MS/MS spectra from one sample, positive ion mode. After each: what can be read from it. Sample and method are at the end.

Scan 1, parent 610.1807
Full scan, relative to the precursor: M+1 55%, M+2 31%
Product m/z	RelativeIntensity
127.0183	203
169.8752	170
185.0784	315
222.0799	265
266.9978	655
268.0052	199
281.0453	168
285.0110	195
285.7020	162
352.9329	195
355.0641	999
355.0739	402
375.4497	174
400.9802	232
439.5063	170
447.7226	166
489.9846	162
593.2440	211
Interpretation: Reads as siloxane background ion. This scan alone may not settle the call. RT = 11.9 min Collision energy 15.

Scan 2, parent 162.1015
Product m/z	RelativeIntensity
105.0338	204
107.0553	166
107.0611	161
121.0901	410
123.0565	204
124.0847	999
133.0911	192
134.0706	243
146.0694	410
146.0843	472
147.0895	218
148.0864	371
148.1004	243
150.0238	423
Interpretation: Best ion formula, uncertain: C9H12N3+. This scan alone may not settle the call. Some main peaks are unassigned, so the spectrum may be mixed. The spectrum may be mixed. RT = 12.2 min Collision energy 15.

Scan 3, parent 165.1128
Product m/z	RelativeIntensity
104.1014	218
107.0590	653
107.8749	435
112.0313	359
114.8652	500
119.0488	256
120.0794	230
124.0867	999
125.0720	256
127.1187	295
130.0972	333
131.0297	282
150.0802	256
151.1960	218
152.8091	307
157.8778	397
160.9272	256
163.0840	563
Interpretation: Ion formula C8H13N4+; adduct and structure open. This scan alone may not settle the call. Some main peaks are unassigned, so the spectrum may be mixed. The spectrum may be mixed. RT = 12.4 min Collision energy 15.

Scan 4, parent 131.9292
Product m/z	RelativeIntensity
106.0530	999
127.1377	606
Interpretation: Reads as inorganic or metal-containing ion. This scan alone may not settle the call. The spectrum may be mixed. RT = 13.5 min Collision energy 15.

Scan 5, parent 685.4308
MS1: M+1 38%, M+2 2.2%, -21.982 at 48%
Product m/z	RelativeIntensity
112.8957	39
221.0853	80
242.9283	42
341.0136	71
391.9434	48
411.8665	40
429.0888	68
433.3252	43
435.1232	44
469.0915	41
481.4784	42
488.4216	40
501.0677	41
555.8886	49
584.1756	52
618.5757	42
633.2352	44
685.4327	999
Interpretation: Best ion formula, uncertain: C42H63NaO4P+. Another ion of the same compound would help confirm this. RT = 12.3 min Collision energy 15.

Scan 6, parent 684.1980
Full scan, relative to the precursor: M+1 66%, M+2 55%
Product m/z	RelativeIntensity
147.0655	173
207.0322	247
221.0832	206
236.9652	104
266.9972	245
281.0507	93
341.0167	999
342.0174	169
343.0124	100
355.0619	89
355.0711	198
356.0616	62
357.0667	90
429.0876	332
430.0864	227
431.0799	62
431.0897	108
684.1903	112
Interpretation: Reads as siloxane background ion. RT = 11.6 min Collision energy 15.

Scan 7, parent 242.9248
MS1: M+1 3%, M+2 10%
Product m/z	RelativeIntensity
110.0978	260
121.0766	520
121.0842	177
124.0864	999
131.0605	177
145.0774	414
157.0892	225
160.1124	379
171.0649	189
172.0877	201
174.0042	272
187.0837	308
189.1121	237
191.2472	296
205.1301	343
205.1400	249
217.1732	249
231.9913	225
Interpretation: Not annotated. RT = 11.3 min Collision energy 15.

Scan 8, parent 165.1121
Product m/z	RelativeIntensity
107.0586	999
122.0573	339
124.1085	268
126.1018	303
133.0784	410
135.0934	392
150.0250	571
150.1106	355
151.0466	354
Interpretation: Best ion formula, uncertain: C8H13N4+. This scan alone may not settle the call. Some main peaks are unassigned, so the spectrum may be mixed. The spectrum may be mixed. RT = 11.2 min Collision energy 15.

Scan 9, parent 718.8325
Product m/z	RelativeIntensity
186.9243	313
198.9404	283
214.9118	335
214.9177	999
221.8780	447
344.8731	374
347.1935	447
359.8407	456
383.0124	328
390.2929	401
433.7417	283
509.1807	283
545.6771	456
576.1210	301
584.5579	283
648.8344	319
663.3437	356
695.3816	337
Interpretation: Reads as salt cluster ion (C10H10O20Na10K+). This scan alone may not settle the call. RT = 13.4 min Collision energy 15.

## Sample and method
Acquired on: Waters SYNAPT G2-S
